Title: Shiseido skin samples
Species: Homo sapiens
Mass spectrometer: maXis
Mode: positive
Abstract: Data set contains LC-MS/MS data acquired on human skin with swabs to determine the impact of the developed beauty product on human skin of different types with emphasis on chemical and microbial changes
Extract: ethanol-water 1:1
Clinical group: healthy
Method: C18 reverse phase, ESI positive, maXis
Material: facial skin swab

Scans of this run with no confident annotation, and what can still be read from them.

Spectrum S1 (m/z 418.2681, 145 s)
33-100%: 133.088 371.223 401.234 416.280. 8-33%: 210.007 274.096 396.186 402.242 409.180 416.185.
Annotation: Best ion formula, uncertain: C17H40NO10+. This scan alone may not settle the call. Much of the strong signal is not assigned to this ion.

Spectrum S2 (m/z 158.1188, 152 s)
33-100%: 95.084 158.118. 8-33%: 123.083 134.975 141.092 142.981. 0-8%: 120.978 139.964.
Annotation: Composition C8H16NO2+; not identified further. This scan alone may not settle the call.
Fragment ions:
m/z 95.084 C7H11+ (CH5NO2 lost)
m/z 141.092 C8H13O2+ (NH3 lost)
m/z 158.118 C8H16NO2+ precursor

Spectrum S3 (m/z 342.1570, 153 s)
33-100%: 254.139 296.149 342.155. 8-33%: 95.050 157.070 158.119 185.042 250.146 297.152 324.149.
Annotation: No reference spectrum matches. No formula scored well. Neutral losses: H2O to 324.149, CH2O2 to 296.149. Small ions: 158.119 C8H16NO2+.

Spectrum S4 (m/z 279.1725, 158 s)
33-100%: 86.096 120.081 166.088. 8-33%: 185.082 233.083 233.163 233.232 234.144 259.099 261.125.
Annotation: Likely H-Leu-Phe-OH, CC(C)CC(N)C(=O)NC(Cc1ccccc1)C(=O)O or a close isomer (C15H22N2O3, [M+H]+). Class: Carboxylic acids and derivatives.
Fragment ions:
m/z 86.096 C5H12N+
m/z 120.081 C8H10N+
m/z 166.088 C9H12NO2+
m/z 233.163 C14H21N2O+ (CH2O2 lost)
Structure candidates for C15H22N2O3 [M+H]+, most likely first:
H-Leu-Phe-OH, CC(C)CC(N)C(=O)NC(Cc1ccccc1)C(=O)O, p=0.50
H-Ile-Phe, CCC(C)C(N)C(=O)NC(Cc1ccccc1)C(=O)O, p=0.06
not listed, p=0.44

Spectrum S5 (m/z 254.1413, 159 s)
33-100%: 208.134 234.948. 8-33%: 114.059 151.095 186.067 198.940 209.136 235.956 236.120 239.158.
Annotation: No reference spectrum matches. No formula scored well. Neutral losses: CH2O2 to 208.134.

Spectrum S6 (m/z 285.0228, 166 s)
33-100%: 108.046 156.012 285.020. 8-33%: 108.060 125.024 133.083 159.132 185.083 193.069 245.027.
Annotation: Sulfachloropyridazine, Nc1ccc(S(=O)(=O)Nc2ccc(Cl)nn2)cc1 or a close isomer (C10H9ClN4O2S, [M+H]+).

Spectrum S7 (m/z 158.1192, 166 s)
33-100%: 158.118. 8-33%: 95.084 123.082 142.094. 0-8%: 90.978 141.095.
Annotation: Composition C8H16NO2+; not identified further.

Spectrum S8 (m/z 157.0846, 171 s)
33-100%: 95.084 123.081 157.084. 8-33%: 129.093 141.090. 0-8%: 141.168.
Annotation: Best ion formula, uncertain: C8H13O3+. This scan alone may not settle the call.

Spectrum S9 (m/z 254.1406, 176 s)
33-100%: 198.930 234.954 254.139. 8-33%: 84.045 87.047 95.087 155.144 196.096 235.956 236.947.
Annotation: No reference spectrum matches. No formula scored well. Small ions: 95.087 C7H11+.

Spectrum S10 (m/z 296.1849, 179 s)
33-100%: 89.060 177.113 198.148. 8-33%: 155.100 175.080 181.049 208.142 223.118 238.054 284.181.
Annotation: Best ion formula, uncertain: C16H26NO4+. This scan alone may not settle the call.

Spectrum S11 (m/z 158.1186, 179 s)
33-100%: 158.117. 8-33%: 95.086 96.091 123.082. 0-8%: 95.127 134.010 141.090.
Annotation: Composition C8H16NO2+; not identified further. This scan alone may not settle the call.
Fragment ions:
m/z 95.086 C7H11+ (CH5NO2 lost)
m/z 123.082 C8H11O+ (H2O + NH3 lost)
m/z 141.090 C8H13O2+ (NH3 lost)
m/z 158.117 C8H16NO2+ precursor
Structure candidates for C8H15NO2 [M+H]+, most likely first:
tranexamic acid, NCC1CCC(C(=O)O)CC1, p=0.18
not listed, p=0.82

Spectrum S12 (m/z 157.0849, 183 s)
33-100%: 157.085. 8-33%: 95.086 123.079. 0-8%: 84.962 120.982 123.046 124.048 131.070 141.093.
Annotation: Best ion formula, uncertain: C8H13O3+. This scan alone may not settle the call.

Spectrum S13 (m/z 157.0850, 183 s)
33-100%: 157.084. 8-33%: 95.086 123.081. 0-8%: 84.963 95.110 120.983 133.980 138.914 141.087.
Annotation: Best ion formula, uncertain: C8H13O3+. This scan alone may not settle the call.

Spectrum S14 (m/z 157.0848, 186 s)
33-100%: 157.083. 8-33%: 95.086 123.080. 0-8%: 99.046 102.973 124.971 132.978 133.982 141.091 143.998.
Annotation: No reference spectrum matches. Formula candidates: C8H13O3+ (57% of fragment height).

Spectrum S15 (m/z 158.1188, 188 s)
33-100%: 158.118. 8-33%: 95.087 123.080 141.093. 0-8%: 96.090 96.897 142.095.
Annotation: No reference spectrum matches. No formula scored well. Neutral losses: NH3 to 141.093. Small ions: 95.087 C7H11+.

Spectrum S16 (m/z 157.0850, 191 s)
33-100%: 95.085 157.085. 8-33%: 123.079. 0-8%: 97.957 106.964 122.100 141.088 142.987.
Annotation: Reads as inorganic or metal-containing ion. This scan alone may not settle the call.

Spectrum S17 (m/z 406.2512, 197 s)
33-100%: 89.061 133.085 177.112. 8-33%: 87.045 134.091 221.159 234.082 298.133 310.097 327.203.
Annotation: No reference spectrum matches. No formula scored well. Small ions: 89.061 C4H9O2+, 87.045 C4H7O2+.

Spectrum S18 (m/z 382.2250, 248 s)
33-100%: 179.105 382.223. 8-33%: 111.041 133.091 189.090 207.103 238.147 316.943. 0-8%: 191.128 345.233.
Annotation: Best ion formula, uncertain: C20H32NO6+. This scan alone may not settle the call.
Fragment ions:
m/z 179.105 C11H15O2+
m/z 189.090 C12H13O2+
m/z 191.128 C9H19O4+
m/z 207.103 C12H15O3+
m/z 382.223 C20H32NO6+ precursor

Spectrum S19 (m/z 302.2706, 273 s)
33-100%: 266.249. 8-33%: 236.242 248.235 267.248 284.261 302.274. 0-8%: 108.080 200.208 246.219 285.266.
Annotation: Likely formula C17H35NO3 ([M+H]+, ion C17H36NO3+). This scan alone may not settle the call.
Fragment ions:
m/z 108.080 C7H10N+
m/z 248.235 C17H30N+ (3 H2O lost)
m/z 266.249 C17H32NO+ (2 H2O lost)
m/z 284.261 C17H34NO2+ (H2O lost)

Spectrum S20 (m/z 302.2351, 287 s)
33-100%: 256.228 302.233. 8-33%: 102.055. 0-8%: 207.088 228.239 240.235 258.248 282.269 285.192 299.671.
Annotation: [M+H]+ of C16H31NO4; a weak lead is 2-[carboxymethyl(dodecyl)amino]acetic acid, CCCCCCCCCCCCN(CC(=O)O)CC(=O)O or something close to it. Class: Carboxylic acids and derivatives. This scan alone may not settle the call.
Fragment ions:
m/z 102.055 C4H8NO2+
m/z 240.235 C15H30NO+ (CH2O3 lost)
m/z 256.228 C15H30NO2+ (CH2O2 lost)
m/z 302.233 C16H32NO4+ precursor
Structure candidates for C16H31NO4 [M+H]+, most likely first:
2-[carboxymethyl(dodecyl)amino]acetic acid, CCCCCCCCCCCCN(CC(=O)O)CC(=O)O, p=0.54
not listed, p=0.46

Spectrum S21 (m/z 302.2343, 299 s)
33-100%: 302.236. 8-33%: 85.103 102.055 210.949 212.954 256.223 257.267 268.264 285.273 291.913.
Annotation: Best ion formula, uncertain: C16H32NO4+. This scan alone may not settle the call.

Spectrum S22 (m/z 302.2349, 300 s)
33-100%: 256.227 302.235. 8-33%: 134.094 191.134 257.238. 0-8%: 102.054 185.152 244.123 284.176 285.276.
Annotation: Composition C16H32NO4+; not identified further. This scan alone may not settle the call.

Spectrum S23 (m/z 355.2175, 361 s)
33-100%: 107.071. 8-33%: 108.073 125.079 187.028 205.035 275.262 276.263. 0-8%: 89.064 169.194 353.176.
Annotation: Best ion formula, uncertain: C16H35O6S+. Another ion of the same compound would help confirm this.
Fragment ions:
m/z 107.071 C4H11O3+
m/z 169.194 C12H25+
m/z 187.028 C4H11O6S+

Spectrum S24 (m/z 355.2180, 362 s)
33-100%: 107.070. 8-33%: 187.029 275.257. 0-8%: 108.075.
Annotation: Likely 2-(2-dodecoxyethoxy)ethyl hydrogen sulfate, CCCCCCCCCCCCOCCOCCOS(=O)(=O)O or a close isomer (C16H34O6S, [M+H]+). Class: Organic sulfuric acids and derivatives.
Fragment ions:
m/z 107.070 C4H11O3+
m/z 187.029 C4H11O6S+
m/z 275.257 C16H35O3+ (SO3 lost)
Structure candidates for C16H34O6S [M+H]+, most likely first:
2-(2-dodecoxyethoxy)ethyl hydrogen sulfate, CCCCCCCCCCCCOCCOCCOS(=O)(=O)O, p=0.74
not listed, p=0.26

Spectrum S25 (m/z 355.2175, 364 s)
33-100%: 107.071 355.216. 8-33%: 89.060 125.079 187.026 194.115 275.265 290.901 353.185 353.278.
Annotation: [M+H]+ of C16H34O6S; a weak lead is 2-(2-dodecoxyethoxy)ethyl hydrogen sulfate, CCCCCCCCCCCCOCCOCCOS(=O)(=O)O or something close to it. Class: Organic sulfuric acids and derivatives. This scan alone may not settle the call.
Fragment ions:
m/z 89.060 C4H9O2+
m/z 107.071 C4H11O3+
m/z 355.216 C16H35O6S+ precursor
Structure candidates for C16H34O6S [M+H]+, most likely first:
2-(2-dodecoxyethoxy)ethyl hydrogen sulfate, CCCCCCCCCCCCOCCOCCOS(=O)(=O)O, p=0.68
not listed, p=0.32

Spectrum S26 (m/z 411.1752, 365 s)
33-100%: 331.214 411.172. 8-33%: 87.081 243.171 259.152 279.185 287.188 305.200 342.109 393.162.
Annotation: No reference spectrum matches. Formula candidates: C23H27N2O3S+ (72% of fragment height). Neutral losses: H2O to 393.162.

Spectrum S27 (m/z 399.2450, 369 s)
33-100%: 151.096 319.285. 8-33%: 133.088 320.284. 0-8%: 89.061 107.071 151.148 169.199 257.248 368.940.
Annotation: [M+H]+ of C18H38O7S; a weak lead is 2-[2-(2-dodecoxyethoxy)ethoxy]ethyl hydrogen sulfate, CCCCCCCCCCCCOCCOCCOCCOS(=O)(=O)O or something close to it. Class: Organic sulfuric acids and derivatives. This scan alone may not settle the call.
Fragment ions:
m/z 89.061 C4H9O2+
m/z 107.071 C4H11O3+
m/z 133.088 C6H13O3+
m/z 151.096 C6H15O4+
m/z 151.148 C11H19+
m/z 257.248 C16H33O2+
m/z 319.285 C18H39O4+ (SO3 lost)
Structure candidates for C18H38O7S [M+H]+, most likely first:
2-[2-(2-dodecoxyethoxy)ethoxy]ethyl hydrogen sulfate, CCCCCCCCCCCCOCCOCCOCCOS(=O)(=O)O, p=0.51
not listed, p=0.49

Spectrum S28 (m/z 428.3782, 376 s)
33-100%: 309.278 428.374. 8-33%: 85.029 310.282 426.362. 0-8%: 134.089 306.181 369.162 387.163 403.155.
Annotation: Composition C25H50NO4+; not identified further. This scan alone may not settle the call.
Fragment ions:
m/z 85.029 C4H5O2+
m/z 309.278 C20H37O2+
m/z 428.374 C25H50NO4+ precursor

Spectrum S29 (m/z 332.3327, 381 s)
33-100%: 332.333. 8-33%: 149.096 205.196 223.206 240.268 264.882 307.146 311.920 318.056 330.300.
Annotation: Best ion formula, uncertain: C23H42N+.

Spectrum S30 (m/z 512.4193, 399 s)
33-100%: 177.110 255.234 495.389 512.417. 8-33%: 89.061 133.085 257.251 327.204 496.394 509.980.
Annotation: [M+NH4]+ of C26H54O8; a weak lead is Dodecylheptaglycol, CCCCCCCCCCCCOCCOCCOCCOCCOCCOCCOCCO or something close to it. Class: Organooxygen compounds.
Fragment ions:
m/z 89.061 C4H9O2+
m/z 133.085 C6H13O3+
m/z 255.234 C16H31O2+
m/z 257.251 C16H33O2+
m/z 327.204 C14H31O8+
m/z 495.389 C26H55O8+ (NH3 lost)
m/z 512.417 C26H58NO8+ precursor
Structure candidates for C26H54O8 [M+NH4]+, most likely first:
Dodecylheptaglycol, CCCCCCCCCCCCOCCOCCOCCOCCOCCOCCOCCO, p=0.64
not listed, p=0.36

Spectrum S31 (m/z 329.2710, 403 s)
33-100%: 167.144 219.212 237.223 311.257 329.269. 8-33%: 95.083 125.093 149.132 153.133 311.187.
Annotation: A weak lead: MG 16:1, C19H36O4, [M+H]+.
Fragment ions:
m/z 149.132 C11H17+
m/z 167.144 C11H19O+
m/z 219.212 C16H27+
m/z 237.223 C16H29O+ (C3H8O3 lost)
m/z 311.257 C19H35O3+ (H2O lost)
m/z 329.269 C19H37O4+ precursor

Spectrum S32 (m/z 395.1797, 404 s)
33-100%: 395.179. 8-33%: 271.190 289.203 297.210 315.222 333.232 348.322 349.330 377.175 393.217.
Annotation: Best ion formula, uncertain: C23H27N2O2S+. Another ion of the same compound would help confirm this.

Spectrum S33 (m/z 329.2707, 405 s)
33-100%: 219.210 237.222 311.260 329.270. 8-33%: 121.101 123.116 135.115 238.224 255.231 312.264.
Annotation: Probably MG 16:1, C19H36O4, as [M+H]+.
Fragment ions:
m/z 121.101 C9H13+
m/z 123.116 C9H15+
m/z 219.210 C16H27+
m/z 237.222 C16H29O+ (C3H8O3 lost)
m/z 255.231 C16H31O2+ (C3H6O2 lost)
m/z 311.260 C19H35O3+ (H2O lost)
m/z 329.270 C19H37O4+ precursor

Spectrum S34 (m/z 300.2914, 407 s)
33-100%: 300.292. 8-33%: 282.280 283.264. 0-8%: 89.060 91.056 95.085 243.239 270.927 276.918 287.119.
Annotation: Best ion formula, uncertain: C18H38NO2+.
